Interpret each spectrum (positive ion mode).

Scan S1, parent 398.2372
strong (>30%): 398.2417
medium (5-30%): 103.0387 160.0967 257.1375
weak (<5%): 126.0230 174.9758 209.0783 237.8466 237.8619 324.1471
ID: Best ion formula, uncertain: C17H36NO9+. This ion alone may not settle the call. RT 3.2 min.

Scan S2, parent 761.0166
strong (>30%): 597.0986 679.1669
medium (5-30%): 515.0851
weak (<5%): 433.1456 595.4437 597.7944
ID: Likely salt cluster ion: C18H27O18Na10+. This scan alone may not settle the call. RT 3.3 min.

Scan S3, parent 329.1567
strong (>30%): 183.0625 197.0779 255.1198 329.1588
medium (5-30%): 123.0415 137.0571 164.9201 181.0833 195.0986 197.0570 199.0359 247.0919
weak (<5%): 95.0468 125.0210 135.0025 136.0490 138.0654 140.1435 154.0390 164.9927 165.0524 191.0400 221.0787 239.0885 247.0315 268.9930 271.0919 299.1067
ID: C14H26NaO7+; most likely C14H26O7 as [M+Na]+. No structure assigned. RT 3.3 min.
Peak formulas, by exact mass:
- 329.1588: precursor
- 255.1198: C11H20NaO5+ (loss of C3H6O2)
- 239.0885: C10H16NaO5+ (loss of C4H10O2)
- 197.0779: C8H14NaO4+
- 195.0986: C9H16NaO3+
- 183.0625: C7H12NaO4+
- 181.0833: C8H14NaO3+
- 165.0524: C7H10NaO3+
- 137.0571: C6H10NaO2+
- 125.0210: C4H6NaO3+
- 123.0415: C5H8NaO2+
- 95.0468: C4H8NaO+

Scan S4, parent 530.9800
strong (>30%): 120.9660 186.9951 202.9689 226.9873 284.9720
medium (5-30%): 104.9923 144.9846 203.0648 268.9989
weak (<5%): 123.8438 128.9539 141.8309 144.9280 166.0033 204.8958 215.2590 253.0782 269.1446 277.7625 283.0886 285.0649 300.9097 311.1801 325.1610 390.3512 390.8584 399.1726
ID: Likely inorganic or metal-containing ion. RT 3.3 min.

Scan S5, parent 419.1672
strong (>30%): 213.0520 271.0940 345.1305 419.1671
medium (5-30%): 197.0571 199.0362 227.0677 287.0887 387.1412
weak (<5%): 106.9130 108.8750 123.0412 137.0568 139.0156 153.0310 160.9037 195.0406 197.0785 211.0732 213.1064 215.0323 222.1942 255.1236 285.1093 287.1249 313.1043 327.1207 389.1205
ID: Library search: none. Tentative formulas, best first: C20H28NaO8+ 0.18. Mass differences fit CH4O to 387.1412. RT 3.4 min.

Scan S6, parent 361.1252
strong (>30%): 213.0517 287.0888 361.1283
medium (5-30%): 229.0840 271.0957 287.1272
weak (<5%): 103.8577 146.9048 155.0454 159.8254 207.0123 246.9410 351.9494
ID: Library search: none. Tentative formulas, best first: C14H26KO8+ 0.10. Mass differences fit C5H8O4 to 229.0840. RT 3.4 min.

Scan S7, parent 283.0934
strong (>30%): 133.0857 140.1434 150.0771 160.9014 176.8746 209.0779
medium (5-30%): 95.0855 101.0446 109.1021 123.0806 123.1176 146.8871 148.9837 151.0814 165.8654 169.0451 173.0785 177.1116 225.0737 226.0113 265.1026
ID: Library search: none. No formula scored well. Small ions: 123.1176 C9H15+, 109.1021 C8H13+, 95.0855 C7H11+. RT 3.4 min.

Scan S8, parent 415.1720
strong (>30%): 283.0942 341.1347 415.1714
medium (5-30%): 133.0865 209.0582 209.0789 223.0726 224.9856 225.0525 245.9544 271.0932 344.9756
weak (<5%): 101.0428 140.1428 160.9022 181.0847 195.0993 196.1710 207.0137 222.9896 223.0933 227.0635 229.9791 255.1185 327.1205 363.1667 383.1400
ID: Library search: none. No formula scored well. Small ions: 140.1428 C9H18N+, 133.0865 C6H13O3+. RT 3.4 min.

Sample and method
Organism or sample type: Homo sapiens
Acquired on: LTQ Orbitrap Velos
Treatment: icMERS-CoV infection
Material: primary human airway epithelial cells
Method: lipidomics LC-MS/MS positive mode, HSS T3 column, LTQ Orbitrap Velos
Time: 36 h
Data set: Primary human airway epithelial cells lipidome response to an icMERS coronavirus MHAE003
